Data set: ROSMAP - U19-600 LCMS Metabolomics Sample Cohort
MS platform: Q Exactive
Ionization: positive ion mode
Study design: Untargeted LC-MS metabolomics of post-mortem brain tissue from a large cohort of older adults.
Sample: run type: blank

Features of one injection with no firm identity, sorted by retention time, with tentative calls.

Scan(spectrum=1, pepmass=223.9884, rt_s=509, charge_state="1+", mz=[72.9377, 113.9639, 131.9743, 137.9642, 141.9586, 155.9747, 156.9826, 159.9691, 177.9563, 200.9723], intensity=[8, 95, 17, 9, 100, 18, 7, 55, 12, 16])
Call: Likely inorganic or metal-containing ion.

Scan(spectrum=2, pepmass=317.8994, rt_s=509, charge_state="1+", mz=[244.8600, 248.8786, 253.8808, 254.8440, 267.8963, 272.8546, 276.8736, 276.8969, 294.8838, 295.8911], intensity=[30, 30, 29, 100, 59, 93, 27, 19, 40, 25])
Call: Likely inorganic or metal-containing ion.

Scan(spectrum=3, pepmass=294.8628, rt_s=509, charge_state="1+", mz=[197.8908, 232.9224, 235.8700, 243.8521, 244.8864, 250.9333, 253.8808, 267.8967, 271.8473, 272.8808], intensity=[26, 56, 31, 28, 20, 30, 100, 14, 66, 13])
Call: Likely inorganic or metal-containing ion.
